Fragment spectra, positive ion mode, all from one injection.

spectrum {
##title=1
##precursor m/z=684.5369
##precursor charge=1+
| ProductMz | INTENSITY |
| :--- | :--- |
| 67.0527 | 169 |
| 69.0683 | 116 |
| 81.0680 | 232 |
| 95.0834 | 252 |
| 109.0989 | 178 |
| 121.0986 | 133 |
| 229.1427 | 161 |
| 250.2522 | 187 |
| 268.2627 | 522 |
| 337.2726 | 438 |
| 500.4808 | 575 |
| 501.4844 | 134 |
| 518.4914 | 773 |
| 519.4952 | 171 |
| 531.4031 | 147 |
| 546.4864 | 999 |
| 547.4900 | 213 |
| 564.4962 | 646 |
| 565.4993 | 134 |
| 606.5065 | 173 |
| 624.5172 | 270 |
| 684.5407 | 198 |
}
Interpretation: Tentative composition C39H74NO8+. Retention time: 8.6 min.
Peaks: 229.1427 C12H21O4+; 250.2522 C17H32N+; 268.2627 C17H34NO+; 337.2726 C21H37O3+; 500.4808 C34H62NO+; 518.4914 C34H64NO2+; 546.4864 C35H64NO3+; 564.4962 C35H66NO4+; 606.5065 C37H68NO5+ (loss of C2H6O3); 624.5172 C37H70NO6+ (loss of C2H4O2); 684.5407 C39H74NO8+ (precursor)

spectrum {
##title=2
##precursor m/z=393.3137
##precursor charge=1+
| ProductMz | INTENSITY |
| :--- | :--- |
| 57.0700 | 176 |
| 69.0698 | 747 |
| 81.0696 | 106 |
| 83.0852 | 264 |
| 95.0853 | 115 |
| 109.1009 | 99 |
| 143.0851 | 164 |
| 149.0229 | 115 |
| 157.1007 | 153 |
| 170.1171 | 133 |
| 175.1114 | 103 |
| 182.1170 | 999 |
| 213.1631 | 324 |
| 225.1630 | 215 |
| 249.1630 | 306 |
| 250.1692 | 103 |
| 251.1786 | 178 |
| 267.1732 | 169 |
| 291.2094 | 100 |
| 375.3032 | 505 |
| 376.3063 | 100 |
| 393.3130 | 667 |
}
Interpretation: Ion formula C28H41O+; adduct and structure open. Retention time: 8.7 min.
Peaks: 57.0700 C4H9+; 69.0698 C5H9+; 81.0696 C6H9+; 83.0852 C6H11+; 95.0853 C7H11+; 109.1009 C8H13+; 143.0851 C11H11+; 157.1007 C12H13+; 175.1114 C12H15O+; 213.1631 C16H21+; 225.1630 C17H21+; 249.1630 C19H21+; 251.1786 C19H23+; 267.1732 C19H23O+; 291.2094 C22H27+; 375.3032 C28H39+ (loss of H2O); 393.3130 C28H41O+ (precursor)

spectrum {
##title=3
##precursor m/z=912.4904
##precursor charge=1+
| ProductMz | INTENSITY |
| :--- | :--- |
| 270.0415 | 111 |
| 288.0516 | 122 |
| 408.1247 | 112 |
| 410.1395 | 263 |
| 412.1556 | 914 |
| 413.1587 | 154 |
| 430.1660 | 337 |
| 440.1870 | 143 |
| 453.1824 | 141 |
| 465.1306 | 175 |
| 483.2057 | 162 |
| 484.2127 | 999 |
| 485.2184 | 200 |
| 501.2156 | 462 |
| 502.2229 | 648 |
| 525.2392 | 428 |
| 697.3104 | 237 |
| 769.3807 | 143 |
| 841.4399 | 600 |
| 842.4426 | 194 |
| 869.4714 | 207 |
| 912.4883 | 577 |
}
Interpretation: Formula: undetermined. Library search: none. Retention time: 8.8 min.

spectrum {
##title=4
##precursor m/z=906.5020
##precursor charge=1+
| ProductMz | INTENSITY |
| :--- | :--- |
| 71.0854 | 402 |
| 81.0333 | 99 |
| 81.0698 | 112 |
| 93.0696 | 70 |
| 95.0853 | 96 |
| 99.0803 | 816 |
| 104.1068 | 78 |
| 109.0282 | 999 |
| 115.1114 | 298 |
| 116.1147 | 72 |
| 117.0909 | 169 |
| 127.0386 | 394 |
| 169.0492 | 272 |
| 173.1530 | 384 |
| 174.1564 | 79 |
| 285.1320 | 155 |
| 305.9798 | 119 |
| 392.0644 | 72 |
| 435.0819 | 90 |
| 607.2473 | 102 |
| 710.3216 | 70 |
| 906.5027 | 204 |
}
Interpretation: Tentative composition C44H76NO18+. Retention time: 8.6 min.
Peaks: 71.0854 C5H11+; 81.0333 C5H5O+; 81.0698 C6H9+; 93.0696 C7H9+; 95.0853 C7H11+; 99.0803 C6H11O+; 109.0282 C6H5O2+; 115.1114 C7H15O+; 117.0909 C6H13O2+; 127.0386 C6H7O3+; 169.0492 C8H9O4+; 173.1530 C10H21O2+; 285.1320 C14H21O6+; 607.2473 C26H41NO15+•; 710.3216 C31H52NO17+; 906.5027 C44H76NO18+ (precursor)

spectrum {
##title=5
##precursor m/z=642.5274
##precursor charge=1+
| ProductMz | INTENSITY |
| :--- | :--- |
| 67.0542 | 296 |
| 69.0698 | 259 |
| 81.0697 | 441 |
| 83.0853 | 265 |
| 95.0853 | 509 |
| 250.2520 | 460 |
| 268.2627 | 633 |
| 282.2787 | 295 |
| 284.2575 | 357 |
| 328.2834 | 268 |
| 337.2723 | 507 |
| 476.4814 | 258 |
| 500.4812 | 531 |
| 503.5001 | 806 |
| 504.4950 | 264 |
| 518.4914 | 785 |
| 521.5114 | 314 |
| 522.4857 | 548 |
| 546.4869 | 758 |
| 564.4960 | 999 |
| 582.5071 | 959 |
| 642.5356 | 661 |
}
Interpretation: Precursor loses C2H4O2 to 582.5071. By mass alone: 95.0853 C7H11+, 83.0853 C6H11+, 81.0697 C6H9+, 69.0698 C5H9+, 67.0542 C5H7+. Formula: undetermined. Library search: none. Retention time: 8.8 min.

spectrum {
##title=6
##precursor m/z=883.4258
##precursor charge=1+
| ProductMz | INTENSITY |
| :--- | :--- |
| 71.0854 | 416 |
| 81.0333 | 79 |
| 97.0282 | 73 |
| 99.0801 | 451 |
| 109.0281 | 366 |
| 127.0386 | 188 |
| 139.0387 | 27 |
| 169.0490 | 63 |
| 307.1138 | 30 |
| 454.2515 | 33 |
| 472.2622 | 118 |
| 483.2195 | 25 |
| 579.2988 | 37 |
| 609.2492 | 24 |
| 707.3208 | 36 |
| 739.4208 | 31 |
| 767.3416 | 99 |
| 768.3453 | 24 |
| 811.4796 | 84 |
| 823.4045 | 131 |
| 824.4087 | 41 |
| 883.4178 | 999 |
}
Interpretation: Precursor loses C2H4O2 to 823.4045. By mass alone: 169.0490 C8H9O4+, 139.0387 C7H7O3+, 127.0386 C6H7O3+, 109.0281 C6H5O2+, 99.0801 C6H11O+, 97.0282 C5H5O2+, 81.0333 C5H5O+, 71.0854 C5H11+. Formula: undetermined. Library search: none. Retention time: 8.6 min.

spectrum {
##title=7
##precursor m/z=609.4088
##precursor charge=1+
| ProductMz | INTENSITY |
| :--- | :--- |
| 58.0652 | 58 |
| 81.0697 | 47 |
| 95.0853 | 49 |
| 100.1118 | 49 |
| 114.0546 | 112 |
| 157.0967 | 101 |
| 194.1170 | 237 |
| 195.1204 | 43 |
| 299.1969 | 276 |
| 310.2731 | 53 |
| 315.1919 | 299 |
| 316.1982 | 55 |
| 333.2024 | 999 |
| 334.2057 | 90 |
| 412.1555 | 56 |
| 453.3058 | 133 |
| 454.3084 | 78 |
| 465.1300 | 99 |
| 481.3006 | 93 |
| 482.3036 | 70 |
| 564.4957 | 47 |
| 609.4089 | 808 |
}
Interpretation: By mass alone: 157.0967 C7H13N2O2+, 114.0546 C5H8NO2+, 58.0652 C3H8N+. Formula: undetermined. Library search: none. Retention time: 8.7 min.

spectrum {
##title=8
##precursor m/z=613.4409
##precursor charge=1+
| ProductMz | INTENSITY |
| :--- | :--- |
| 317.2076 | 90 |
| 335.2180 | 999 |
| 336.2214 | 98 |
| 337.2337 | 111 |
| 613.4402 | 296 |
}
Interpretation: Tentative composition C33H61N2O8+. This scan alone may not settle the call. Retention time: 8.6 min.

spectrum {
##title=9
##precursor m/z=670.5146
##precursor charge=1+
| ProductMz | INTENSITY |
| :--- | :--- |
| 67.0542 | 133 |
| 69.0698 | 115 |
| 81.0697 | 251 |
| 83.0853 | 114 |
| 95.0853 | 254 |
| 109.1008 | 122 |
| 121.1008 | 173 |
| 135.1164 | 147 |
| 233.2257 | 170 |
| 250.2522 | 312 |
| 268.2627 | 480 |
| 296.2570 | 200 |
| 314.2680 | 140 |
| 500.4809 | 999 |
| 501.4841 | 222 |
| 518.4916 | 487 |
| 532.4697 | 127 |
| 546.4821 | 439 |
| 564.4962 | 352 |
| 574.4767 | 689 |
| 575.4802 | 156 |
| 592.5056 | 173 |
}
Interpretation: Tentative composition C38H73NO6P+. Retention time: 8.8 min.
Peaks: 67.0542 C5H7+; 69.0698 C5H9+; 81.0697 C6H9+; 83.0853 C6H11+; 95.0853 C7H11+; 109.1008 C8H13+; 135.1164 C10H15+; 233.2257 C17H29+; 250.2522 C17H32N+; 268.2627 C17H34NO+; 296.2570 C18H34NO2+; 314.2680 C18H36NO3+; 500.4809 C34H62NO+; 518.4916 C34H64NO2+; 532.4697 C34H62NO3+

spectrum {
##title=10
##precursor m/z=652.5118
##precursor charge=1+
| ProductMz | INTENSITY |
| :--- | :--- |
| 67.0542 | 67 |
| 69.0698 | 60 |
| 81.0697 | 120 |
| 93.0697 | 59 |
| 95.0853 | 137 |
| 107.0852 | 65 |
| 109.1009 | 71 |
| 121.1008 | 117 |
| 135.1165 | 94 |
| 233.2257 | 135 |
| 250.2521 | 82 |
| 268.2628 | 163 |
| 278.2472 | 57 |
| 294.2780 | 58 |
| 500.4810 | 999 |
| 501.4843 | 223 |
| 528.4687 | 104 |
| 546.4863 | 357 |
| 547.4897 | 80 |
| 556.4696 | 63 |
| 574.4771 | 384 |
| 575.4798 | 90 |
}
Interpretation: By mass alone: 135.1165 C10H15+, 109.1009 C8H13+, 107.0852 C8H11+, 95.0853 C7H11+, 93.0697 C7H9+, 81.0697 C6H9+, 69.0698 C5H9+, 67.0542 C5H7+. Formula: undetermined. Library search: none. Retention time: 8.8 min.

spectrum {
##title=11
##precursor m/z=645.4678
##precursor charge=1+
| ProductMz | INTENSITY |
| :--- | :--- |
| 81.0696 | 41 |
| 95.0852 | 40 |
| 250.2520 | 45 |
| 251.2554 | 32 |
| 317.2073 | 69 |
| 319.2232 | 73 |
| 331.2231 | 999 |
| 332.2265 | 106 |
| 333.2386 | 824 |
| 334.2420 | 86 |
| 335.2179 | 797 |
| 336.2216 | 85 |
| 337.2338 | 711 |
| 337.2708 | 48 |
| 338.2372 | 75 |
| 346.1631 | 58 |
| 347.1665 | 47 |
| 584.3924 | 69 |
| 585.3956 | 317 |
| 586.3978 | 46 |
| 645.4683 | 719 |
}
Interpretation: Likely formula C37H66O7 ([M+Na]+, ion C37H66NaO7+). Retention time: 8.6 min.
Peaks: 81.0696 C6H9+; 95.0852 C7H11+; 317.2073 C18H30NaO3+; 319.2232 C18H32NaO3+; 331.2231 C19H32NaO3+; 333.2386 C19H34NaO3+; 335.2179 C18H32NaO4+; 337.2338 C18H34NaO4+; 337.2708 C19H38NaO3+; 645.4683 C37H66NaO7+ (precursor)

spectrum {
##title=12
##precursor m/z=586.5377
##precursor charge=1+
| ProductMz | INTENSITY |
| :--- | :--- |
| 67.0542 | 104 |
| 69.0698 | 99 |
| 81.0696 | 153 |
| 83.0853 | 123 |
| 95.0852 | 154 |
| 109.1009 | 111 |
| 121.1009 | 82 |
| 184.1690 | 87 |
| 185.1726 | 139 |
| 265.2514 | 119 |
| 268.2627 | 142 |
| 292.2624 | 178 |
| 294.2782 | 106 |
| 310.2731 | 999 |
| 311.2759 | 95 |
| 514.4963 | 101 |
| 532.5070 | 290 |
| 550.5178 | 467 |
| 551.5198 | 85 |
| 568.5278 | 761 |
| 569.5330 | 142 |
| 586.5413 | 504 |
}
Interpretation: Tentatively the lipid Cer 35:0;O4 (C35H71NO5, [M+H]+). Retention time: 8.7 min.
Peaks: 67.0542 C5H7+; 69.0698 C5H9+; 81.0696 C6H9+; 83.0853 C6H11+; 95.0852 C7H11+; 109.1009 C8H13+; 184.1690 C11H22NO+; 265.2514 C18H33O+; 268.2627 C17H34NO+; 292.2624 C19H34NO+; 294.2782 C19H36NO+; 310.2731 C19H36NO2+; 514.4963 C35H64NO+ (loss of H8O4); 532.5070 C35H66NO2+ (loss of 3 H2O); 550.5178 C35H68NO3+ (loss of 2 H2O); 568.5278 C35H70NO4+ (loss of H2O); 586.5413 C35H72NO5+ (precursor)

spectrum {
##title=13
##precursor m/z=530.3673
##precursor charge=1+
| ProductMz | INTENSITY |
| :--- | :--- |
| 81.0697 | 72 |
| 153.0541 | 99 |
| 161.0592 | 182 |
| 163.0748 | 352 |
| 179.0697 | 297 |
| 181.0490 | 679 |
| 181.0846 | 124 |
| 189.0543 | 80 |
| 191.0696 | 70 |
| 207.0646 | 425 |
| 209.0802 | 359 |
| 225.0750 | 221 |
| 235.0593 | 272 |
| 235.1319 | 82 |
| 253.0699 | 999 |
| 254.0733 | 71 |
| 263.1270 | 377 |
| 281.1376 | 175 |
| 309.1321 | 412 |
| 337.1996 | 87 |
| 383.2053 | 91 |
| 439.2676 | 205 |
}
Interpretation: Likely formula C28H48O8 ([M+NH4]+, ion C28H52NO8+). Retention time: 8.7 min.
Peaks: 81.0697 C6H9+; 153.0541 C8H9O3+; 161.0592 C10H9O2+; 163.0748 C10H11O2+; 179.0697 C10H11O3+; 181.0490 C9H9O4+; 181.0846 C10H13O3+; 189.0543 C11H9O3+; 191.0696 C11H11O3+; 207.0646 C11H11O4+; 209.0802 C11H13O4+; 225.0750 C11H13O5+; 235.0593 C12H11O5+; 235.1319 C14H19O3+; 253.0699 C12H13O6+; 263.1270 C15H19O4+; 281.1376 C15H21O5+

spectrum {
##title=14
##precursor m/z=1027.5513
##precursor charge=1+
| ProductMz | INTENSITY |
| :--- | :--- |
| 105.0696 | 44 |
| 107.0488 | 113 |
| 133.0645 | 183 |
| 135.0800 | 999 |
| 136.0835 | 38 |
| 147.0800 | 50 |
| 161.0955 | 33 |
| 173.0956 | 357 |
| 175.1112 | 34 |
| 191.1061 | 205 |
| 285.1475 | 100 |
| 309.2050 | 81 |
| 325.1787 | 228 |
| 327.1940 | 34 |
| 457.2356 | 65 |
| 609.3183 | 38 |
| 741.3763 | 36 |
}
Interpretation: Tentative composition C63H79O12+. Retention time: 8.6 min.
Peaks: 105.0696 C8H9+; 107.0488 C7H7O+; 133.0645 C9H9O+; 135.0800 C9H11O+; 147.0800 C10H11O+; 173.0956 C12H13O+; 191.1061 C12H15O2+; 285.1475 C18H21O3+; 309.2050 C18H29O4+; 325.1787 C21H25O3+; 457.2356 C30H33O4+

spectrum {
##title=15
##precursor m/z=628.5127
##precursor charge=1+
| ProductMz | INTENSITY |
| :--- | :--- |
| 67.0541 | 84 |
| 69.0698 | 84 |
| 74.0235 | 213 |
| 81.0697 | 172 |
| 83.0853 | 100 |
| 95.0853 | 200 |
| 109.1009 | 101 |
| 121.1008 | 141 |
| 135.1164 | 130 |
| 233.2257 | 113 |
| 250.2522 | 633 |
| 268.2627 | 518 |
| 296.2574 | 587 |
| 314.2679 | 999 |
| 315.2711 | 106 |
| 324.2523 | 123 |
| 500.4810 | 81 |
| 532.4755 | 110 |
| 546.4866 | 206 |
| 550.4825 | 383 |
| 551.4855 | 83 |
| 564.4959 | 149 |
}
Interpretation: Likely formula C36H69NO7 ([M+H]+, ion C36H70NO7+). Retention time: 8.6 min.
Peaks: 67.0541 C5H7+; 69.0698 C5H9+; 74.0235 C2H4NO2+; 81.0697 C6H9+; 83.0853 C6H11+; 95.0853 C7H11+; 109.1009 C8H13+; 135.1164 C10H15+; 233.2257 C17H29+; 250.2522 C17H32N+; 268.2627 C17H34NO+; 296.2574 C18H34NO2+; 314.2679 C18H36NO3+; 324.2523 C19H34NO3+; 500.4810 C34H62NO+; 546.4866 C35H64NO3+ (loss of CH6O4); 550.4825 C34H64NO4+ (loss of C2H6O3); 564.4959 C35H66NO4+ (loss of CH2O2 + H2O)

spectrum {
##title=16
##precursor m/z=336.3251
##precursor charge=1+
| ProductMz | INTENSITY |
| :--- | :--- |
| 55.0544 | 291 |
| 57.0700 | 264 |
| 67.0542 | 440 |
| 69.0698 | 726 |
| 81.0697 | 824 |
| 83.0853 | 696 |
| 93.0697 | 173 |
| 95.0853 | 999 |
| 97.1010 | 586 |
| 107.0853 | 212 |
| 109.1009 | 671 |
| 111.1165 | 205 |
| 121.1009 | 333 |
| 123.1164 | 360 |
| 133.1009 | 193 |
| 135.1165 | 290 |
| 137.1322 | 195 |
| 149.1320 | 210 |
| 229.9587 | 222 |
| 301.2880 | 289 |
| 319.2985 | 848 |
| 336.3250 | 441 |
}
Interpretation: Tentatively the lipid FA 22:2 amide (C22H41NO, [M+H]+). Retention time: 8.8 min.
Peaks: 55.0544 C4H7+; 57.0700 C4H9+; 67.0542 C5H7+; 69.0698 C5H9+; 81.0697 C6H9+; 83.0853 C6H11+; 93.0697 C7H9+; 95.0853 C7H11+; 97.1010 C7H13+; 107.0853 C8H11+; 109.1009 C8H13+; 111.1165 C8H15+; 123.1164 C9H15+; 133.1009 C10H13+; 135.1165 C10H15+; 137.1322 C10H17+; 149.1320 C11H17+; 301.2880 C22H37+ (loss of H2O + NH3); 319.2985 C22H39O+ (loss of NH3); 336.3250 C22H42NO+ (precursor)

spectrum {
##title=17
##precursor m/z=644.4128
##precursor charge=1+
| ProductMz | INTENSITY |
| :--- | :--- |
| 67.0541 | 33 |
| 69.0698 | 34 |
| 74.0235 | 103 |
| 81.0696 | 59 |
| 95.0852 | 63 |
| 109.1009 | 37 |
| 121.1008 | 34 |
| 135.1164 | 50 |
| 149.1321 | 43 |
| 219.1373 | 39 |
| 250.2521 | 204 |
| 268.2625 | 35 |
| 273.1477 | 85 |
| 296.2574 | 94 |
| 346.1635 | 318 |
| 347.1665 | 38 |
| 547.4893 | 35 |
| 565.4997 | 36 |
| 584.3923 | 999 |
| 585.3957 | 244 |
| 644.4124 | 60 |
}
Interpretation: Tentative composition C37H58NO8+. Retention time: 8.6 min.
Peaks: 74.0235 C2H4NO2+; 81.0696 C6H9+; 95.0852 C7H11+; 135.1164 C10H15+; 149.1321 C11H17+; 250.2521 C17H32N+; 273.1477 C17H21O3+; 296.2574 C18H34NO2+; 346.1635 C19H24NO5+; 584.3923 C35H54NO6+ (loss of C2H4O2); 644.4124 C37H58NO8+ (precursor)

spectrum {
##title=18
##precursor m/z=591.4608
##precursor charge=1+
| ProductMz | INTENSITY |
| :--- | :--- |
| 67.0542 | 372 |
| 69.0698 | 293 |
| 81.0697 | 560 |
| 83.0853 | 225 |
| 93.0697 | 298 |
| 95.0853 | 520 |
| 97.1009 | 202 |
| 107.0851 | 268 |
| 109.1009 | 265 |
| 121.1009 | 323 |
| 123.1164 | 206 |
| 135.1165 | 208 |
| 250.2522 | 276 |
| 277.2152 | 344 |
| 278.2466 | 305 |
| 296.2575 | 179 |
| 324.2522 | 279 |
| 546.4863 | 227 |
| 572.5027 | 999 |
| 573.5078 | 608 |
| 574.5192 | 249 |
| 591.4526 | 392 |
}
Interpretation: Tentative composition C36H63O6+. This scan alone may not settle the call. Retention time: 8.6 min.
Peaks: 67.0542 C5H7+; 69.0698 C5H9+; 81.0697 C6H9+; 83.0853 C6H11+; 93.0697 C7H9+; 95.0853 C7H11+; 97.1009 C7H13+; 107.0851 C8H11+; 109.1009 C8H13+; 123.1164 C9H15+; 135.1165 C10H15+; 277.2152 C18H29O2+

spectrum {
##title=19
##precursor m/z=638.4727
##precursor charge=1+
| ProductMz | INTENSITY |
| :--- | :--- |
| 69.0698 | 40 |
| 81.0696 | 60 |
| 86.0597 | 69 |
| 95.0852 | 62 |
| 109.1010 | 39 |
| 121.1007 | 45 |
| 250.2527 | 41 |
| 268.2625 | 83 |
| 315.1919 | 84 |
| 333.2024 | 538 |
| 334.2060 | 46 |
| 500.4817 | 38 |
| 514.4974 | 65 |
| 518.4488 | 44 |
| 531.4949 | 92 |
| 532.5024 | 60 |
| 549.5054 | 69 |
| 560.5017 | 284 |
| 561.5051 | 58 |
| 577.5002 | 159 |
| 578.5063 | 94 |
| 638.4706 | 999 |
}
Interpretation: By mass alone: 109.1010 C8H13+, 95.0852 C7H11+, 86.0597 C4H8NO+, 81.0696 C6H9+, 69.0698 C5H9+. Formula: undetermined. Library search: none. Retention time: 8.7 min.

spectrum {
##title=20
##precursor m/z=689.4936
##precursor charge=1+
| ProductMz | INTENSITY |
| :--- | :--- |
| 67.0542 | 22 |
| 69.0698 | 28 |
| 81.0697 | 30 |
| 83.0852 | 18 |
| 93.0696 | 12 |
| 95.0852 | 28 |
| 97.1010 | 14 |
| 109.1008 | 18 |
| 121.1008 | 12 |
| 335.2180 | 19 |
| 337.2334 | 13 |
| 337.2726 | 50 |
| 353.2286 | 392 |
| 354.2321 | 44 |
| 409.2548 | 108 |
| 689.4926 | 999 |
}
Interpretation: Tentative composition C39H70NaO8+. Another ion of the same compound would help confirm this. Retention time: 8.6 min.
Peaks: 67.0542 C5H7+; 69.0698 C5H9+; 81.0697 C6H9+; 83.0852 C6H11+; 95.0852 C7H11+; 109.1008 C8H13+; 335.2180 C18H32NaO4+; 337.2726 C21H37O3+; 353.2286 C18H34NaO5+; 409.2548 C21H38NaO6+; 689.4926 C39H70NaO8+ (precursor)

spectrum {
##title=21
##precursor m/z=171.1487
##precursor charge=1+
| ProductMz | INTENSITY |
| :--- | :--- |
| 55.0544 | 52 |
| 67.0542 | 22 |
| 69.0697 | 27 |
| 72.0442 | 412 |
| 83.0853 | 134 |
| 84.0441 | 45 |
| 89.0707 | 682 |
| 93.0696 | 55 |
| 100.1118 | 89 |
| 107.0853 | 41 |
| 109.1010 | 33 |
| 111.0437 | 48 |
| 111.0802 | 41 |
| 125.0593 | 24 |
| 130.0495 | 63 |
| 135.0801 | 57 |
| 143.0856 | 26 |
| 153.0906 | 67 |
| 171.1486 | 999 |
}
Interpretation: Tentatively 3-Cyclohexyl-1,1-dimethylurea, CN(C)C(=O)NC1CCCCC1 (C9H18N2O, [M+H]+). Retention time: 8.8 min.
Possible structures for C9H18N2O [M+H]+ (probability): 3-Cyclohexyl-1,1-dimethylurea, CN(C)C(=O)NC1CCCCC1: 63%; other: 37%
Peaks: 55.0544 C4H7+; 72.0442 C3H6NO+ (loss of C6H13N); 83.0853 C6H11+ (loss of C3H8N2O); 84.0441 C4H6NO+ (loss of C5H13N); 89.0707 C3H9N2O+ (loss of C6H10); 93.0696 C7H9+ (loss of C2H10N2O); 100.1118 C6H14N+ (loss of C3H5NO); 107.0853 C8H11+ (loss of CH8N2O); 109.1010 C8H13+ (loss of CH6N2O); 111.0802 C7H11O+ (loss of C2H8N2); 171.1486 C9H19N2O+ (precursor)

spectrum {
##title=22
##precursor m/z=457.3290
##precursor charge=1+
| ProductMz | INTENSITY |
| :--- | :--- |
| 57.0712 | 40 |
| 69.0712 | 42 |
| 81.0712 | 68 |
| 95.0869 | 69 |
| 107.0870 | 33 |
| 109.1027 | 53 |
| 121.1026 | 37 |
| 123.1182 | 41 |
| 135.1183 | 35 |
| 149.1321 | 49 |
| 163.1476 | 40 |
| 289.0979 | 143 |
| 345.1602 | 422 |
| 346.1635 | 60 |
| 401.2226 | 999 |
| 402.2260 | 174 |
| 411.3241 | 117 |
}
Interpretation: Tentative composition C29H45O4+. This scan alone may not settle the call. Some main peaks are unassigned, so the spectrum may be mixed. Retention time: 8.8 min.

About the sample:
Sample origin: Alternaria
Mass spectrometer: Q Exactive
Sample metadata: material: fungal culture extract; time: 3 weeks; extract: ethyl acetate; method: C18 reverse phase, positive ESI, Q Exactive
Project: Chemical and Genetic Fungal Diversity
